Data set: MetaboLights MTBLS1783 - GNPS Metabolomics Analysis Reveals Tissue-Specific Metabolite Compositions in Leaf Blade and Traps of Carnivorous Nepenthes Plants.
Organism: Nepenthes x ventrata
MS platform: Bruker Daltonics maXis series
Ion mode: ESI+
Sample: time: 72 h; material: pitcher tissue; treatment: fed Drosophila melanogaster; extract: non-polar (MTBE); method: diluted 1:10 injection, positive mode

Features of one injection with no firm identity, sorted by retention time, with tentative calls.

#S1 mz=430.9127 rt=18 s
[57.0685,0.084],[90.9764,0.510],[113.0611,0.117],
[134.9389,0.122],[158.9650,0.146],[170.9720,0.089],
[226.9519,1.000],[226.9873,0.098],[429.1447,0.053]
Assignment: Reads as inorganic or metal-containing ion. Confidence 0.80.

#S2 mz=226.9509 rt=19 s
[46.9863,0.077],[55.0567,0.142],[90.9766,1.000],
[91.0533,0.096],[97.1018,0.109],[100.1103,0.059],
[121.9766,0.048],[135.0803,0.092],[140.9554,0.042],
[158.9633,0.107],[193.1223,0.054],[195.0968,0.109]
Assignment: Reads as salt cluster ion (C3H3O6Na4+). A better scan would help confirm this. Confidence 0.95.

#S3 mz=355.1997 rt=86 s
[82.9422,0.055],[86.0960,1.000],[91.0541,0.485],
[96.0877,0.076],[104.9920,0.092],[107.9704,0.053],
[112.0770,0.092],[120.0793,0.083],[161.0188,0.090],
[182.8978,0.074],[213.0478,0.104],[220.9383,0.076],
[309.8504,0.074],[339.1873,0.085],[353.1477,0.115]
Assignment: By mass alone: 91.0541 C7H7+, 86.0960 C5H12N+. No confident formula. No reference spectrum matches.

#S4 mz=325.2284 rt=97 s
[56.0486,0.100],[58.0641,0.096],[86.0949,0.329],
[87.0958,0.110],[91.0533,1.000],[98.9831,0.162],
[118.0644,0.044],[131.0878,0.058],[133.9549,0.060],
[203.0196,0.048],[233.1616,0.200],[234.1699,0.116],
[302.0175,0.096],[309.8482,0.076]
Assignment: [M]+ of C21H29N2O, probably Denatonium, CC[N+](CC)(CC(=O)Nc1c(C)cccc1C)Cc1ccccc1. Likely class: Carboxylic acids and derivatives. Confidence 0.86.
Possible structures for C21H29N2O [M]+ (probability): 86% Denatonium, CC[N+](CC)(CC(=O)Nc1c(C)cccc1C)Cc1ccccc1; 14% none of these
Peaks: 118.0644: C8H8N+; 91.0533: C7H7+ benzyl/tropylium; 86.0949: C5H12N+; 58.0641: C3H8N+; 56.0486: C3H6N+

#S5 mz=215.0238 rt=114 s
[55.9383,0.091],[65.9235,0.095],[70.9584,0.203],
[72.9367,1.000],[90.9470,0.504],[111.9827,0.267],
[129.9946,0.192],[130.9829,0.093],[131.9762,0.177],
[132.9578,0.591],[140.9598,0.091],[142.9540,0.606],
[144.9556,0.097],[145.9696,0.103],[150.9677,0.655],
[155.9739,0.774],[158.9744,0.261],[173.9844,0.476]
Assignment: Reads as inorganic or metal-containing ion. Confidence 0.80.

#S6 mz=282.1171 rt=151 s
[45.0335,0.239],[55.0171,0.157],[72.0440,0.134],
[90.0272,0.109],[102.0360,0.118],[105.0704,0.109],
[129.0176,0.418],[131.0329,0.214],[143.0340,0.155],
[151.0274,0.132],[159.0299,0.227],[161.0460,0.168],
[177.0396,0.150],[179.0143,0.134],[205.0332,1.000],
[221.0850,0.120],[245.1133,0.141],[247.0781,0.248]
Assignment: Best ion formula, uncertain: C11H16N5O4+. The call may need more than this one scan. Confidence 0.57.
Possible structures for C11H15N5O4 [M+H]+ (probability): 15% N6-Methyladenosine, CNc1ncnc2c1ncn2C1OC(CO)C(O)C1O; 6% 1-Methyladenosine, Cn1cnc2c(ncn2C2OC(CO)C(O)C2O)c1=N; 79% none of these
Peaks: 177.0396: C7H5N4O2+; 161.0460: C7H5N4O+; 159.0299: C9H5NO2+•; 131.0329: C5H7O4+; 129.0176: C5H5O4+; 105.0704: C8H9+; 72.0440: C3H6NO+; 55.0171: C3H3O+; 45.0335: C2H5O+

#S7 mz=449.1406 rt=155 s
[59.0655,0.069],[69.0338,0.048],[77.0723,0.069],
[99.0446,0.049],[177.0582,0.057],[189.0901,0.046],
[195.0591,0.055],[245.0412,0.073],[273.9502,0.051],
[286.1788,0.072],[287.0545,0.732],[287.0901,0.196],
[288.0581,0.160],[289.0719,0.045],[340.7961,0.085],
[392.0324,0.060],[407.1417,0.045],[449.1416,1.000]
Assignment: Best ion formula, uncertain: C20H26NaO10+. A better scan would help confirm this.

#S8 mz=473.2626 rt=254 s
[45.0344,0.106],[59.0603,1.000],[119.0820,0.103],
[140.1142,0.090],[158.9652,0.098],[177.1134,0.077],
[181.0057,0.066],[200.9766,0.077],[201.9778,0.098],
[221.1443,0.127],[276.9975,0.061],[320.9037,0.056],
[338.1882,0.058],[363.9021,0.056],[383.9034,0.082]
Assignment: By mass alone: 59.0603 C2H7N2+, 45.0344 C2H5O+. No confident formula. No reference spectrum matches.

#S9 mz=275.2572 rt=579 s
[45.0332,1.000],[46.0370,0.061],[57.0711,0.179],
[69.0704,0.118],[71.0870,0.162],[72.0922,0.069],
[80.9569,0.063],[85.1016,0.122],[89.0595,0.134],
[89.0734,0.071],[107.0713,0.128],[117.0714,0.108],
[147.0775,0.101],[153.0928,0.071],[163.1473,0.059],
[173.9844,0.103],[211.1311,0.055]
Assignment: By mass alone: 89.0595 C4H9O2+, 85.1016 C6H13+, 69.0704 C5H9+, 45.0332 C2H5O+. Tentative formulas, best first: C16H35O3+ (score 0.38, explains 39%). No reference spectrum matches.

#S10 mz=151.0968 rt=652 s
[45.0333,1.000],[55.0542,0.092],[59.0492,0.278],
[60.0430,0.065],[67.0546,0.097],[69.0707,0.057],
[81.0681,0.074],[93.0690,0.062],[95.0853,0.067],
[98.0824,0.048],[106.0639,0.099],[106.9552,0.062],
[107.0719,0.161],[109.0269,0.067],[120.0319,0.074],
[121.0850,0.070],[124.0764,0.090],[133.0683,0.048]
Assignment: By mass alone: 121.0850 C5H13O3+, 59.0492 C3H7O+, 45.0333 C2H5O+. Tentative formulas, best first: C6H15O4+ (score 0.25, explains 42%). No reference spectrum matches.

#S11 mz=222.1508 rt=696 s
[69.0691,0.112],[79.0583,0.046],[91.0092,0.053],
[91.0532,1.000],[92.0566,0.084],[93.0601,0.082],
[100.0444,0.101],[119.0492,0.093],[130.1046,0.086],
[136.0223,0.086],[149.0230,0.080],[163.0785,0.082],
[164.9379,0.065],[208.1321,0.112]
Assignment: Tentative formulas, best first: C10H24NO2S+ (score 0.28, explains 46%). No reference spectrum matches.

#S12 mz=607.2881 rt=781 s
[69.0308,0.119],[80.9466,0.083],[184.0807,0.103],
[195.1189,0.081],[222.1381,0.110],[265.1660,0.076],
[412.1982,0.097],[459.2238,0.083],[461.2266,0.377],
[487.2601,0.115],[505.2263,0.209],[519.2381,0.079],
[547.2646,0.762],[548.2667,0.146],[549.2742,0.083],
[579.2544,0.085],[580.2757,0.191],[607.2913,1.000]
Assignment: Best ion formula, uncertain: C36H39N4O5+. A better scan would help confirm this. Confidence 0.78.
Peaks: 607.2913: C36H39N4O5+ (precursor); 580.2757: C35H38N3O5+ (HCN lost); 579.2544: C34H35N4O5+ (C2H4 lost); 549.2742: C35H37N2O4+ (CH2N2O lost); 547.2646: C34H35N4O3+ (C2H4O2 lost); 519.2381: C32H31N4O3+ (C4H8O2 lost); 505.2263: C33H31NO4+•; 461.2266: C27H31N3O4+•; 459.2238: C28H31N2O4+; 265.1660: C13H21N4O2+; 222.1381: C17H18+•

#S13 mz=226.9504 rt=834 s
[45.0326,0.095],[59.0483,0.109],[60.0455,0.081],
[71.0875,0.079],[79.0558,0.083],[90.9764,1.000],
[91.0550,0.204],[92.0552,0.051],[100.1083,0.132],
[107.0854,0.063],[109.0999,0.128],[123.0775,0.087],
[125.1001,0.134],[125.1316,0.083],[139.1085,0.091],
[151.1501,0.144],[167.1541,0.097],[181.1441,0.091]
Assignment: No confident formula. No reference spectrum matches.

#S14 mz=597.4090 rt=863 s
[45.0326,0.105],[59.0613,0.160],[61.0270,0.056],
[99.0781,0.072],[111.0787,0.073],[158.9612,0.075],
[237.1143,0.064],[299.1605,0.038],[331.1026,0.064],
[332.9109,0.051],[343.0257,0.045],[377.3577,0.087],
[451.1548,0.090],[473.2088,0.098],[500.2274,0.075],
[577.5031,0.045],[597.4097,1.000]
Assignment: By mass alone: 61.0270 C2H5O2+, 59.0613 C2H7N2+, 45.0326 C2H5O+. No confident formula. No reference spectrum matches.

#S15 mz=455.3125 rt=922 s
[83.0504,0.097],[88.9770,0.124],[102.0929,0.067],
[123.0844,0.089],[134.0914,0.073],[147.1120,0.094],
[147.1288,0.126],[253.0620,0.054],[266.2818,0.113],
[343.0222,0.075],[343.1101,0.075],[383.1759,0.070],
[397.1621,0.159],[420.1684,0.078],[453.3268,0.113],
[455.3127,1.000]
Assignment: Best ion formula, uncertain: C27H44NaO4+. This ion alone may not settle the call.

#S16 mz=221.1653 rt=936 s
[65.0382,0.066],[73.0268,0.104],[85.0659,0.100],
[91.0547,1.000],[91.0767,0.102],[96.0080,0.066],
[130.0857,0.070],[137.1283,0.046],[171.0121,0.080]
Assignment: By mass alone: 91.0547 C7H7+, 65.0382 C5H5+. Tentative formulas, best first: C13H21N2O+ (score 0.15, explains 39%). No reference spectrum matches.

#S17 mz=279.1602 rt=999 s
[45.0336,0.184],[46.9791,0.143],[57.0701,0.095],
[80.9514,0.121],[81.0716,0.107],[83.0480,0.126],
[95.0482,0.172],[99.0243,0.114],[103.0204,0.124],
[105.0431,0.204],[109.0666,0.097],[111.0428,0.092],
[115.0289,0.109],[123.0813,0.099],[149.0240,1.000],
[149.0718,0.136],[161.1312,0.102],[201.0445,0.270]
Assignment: Best ion formula, uncertain: C16H23O4+. A better scan would help confirm this. Confidence 0.81.
Possible structures for C16H22O4 [M+H]+ (probability): 28% Dibutyl phthalate, CCCCOC(=O)c1ccccc1C(=O)OCCCC; 9% O=C1CCC2(CC1)OOC1(O2)C2CC3CC(C2)CC1C3; 5% Diisobutyl phthalate, CC(C)COC(=O)c1ccccc1C(=O)OCC(C)C; 4% Butyl isobutyl phthalate, CCCCOC(=O)c1ccccc1C(=O)OCC(C)C; 54% none of these
Peaks: 161.1312: C12H17+; 149.0240: C8H5O3+; 123.0813: C8H11O+; 111.0428: C6H7O2+; 95.0482: C6H7O+; 83.0480: C5H7O+; 57.0701: C4H9+; 45.0336: C2H5O+

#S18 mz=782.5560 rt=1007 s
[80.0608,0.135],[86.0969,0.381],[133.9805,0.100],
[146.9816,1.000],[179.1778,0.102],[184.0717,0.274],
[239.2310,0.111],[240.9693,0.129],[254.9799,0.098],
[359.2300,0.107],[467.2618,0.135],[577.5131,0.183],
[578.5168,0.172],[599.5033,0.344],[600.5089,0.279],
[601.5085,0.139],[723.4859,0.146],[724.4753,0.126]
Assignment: Neutral losses: C3H9N to 723.4859. By mass alone: 86.0969 C5H12N+. No confident formula. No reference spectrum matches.

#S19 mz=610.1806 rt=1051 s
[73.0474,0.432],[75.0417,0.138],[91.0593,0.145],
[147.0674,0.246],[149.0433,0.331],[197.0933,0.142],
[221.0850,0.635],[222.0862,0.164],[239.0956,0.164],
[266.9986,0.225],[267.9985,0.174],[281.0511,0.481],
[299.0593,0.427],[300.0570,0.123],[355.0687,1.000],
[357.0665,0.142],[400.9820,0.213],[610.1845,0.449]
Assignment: No confident formula. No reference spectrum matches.

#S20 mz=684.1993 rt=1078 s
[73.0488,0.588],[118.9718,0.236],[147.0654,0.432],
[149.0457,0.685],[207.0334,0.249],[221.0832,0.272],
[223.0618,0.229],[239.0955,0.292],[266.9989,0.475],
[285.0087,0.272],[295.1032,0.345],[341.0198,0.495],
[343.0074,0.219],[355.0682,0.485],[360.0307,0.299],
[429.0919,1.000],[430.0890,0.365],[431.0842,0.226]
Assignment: Reads as siloxane background ion. A better scan would help confirm this. Confidence 0.93.

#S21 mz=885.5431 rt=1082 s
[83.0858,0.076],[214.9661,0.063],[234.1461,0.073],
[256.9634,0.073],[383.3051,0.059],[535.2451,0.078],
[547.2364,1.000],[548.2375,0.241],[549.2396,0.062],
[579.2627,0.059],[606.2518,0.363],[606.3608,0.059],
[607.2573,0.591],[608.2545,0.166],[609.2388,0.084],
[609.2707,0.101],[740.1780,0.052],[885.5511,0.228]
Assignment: C55H73N4O6+; most likely C55H72N4O6 as [M+H]+. No structure assigned. Likely class: Tetrapyrroles and derivatives. Confidence 0.85.
Possible structures for C55H72N4O6 [M+H]+ (probability): 30% C=CC1=C(C)C2=NC1=CC1=NC(=C(CC)C1=CO)C=c1[nH]c3c(c1C)C(=O)C(C(=O)OC)C=3C1=NC(=C2)C(C)C1CCC(=O)OCC=C(C)CCCC(C)CCCC(C)CCCC(C)C; 7% C=CC1=C(C)C2=NC1=CC1=NC(=CC3=NC4=C(C5=NC(=C2)C(C)C5CCC(=O)OCC=C(C)CCCC(C)CCCC(C)CCCC(C)C)C(O)(C(=O)OC)C(=O)C4=C3C)C(CC)=C1C; 4% C=CC1=C2C=C3N=C(C=c4[nH]c5c(c4C)C(=O)C(C(=O)OC)C=5C4=NC(=CC(=N2)C1=CO)C(C)C4CCC(=O)OCC=C(C)CCCC(C)CCCC(C)CCCC(C)C)C(CC)=C3C; 59% none of these
Peaks: 885.5511: C55H73N4O6+ (precursor); 609.2707: C35H37N4O6+; 607.2573: C35H35N4O6+; 579.2627: C34H35N4O5+; 547.2364: C33H31N4O4+; 535.2451: C35H35O5+; 383.3051: C25H39N2O+; 83.0858: C6H11+

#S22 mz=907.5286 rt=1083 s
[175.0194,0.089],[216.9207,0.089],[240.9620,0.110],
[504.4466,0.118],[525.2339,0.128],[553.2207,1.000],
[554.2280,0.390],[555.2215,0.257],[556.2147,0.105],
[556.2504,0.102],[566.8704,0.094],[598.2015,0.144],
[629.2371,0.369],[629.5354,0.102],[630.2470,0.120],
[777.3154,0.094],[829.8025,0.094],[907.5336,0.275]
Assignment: Best ion formula, uncertain: C55H72N4NaO6+. Confidence 0.58.
Peaks: 907.5336: C55H72N4NaO6+ (precursor); 598.2015: C35H31N2NaO6+•; 556.2504: C37H34NO4+; 556.2147: C36H30NO5+; 504.4466: C29H59N3NaO2+

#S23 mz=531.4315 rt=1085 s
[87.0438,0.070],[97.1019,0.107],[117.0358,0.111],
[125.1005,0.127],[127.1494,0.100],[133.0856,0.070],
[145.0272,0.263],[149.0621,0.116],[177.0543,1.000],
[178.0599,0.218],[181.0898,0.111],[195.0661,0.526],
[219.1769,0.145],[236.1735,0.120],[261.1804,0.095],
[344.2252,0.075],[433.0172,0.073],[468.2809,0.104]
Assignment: By mass alone: 97.1019 C7H13+, 87.0438 C4H7O2+. No confident formula. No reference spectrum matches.

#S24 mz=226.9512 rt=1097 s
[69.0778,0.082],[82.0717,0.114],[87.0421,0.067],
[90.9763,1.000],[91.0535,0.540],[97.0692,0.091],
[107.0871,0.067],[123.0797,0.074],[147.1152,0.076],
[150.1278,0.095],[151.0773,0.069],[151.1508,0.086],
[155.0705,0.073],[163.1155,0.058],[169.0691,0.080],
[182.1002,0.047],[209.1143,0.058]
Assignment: No confident formula. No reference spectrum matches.

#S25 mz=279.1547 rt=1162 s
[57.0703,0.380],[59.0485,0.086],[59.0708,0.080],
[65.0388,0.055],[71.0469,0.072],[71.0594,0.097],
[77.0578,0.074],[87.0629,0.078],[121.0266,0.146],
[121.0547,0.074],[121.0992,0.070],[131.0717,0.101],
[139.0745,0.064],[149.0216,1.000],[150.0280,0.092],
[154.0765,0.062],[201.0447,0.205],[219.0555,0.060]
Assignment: By mass alone: 71.0594 C3H7N2+, 65.0388 C5H5+, 59.0485 C3H7O+, 57.0703 C4H9+. No confident formula. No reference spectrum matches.
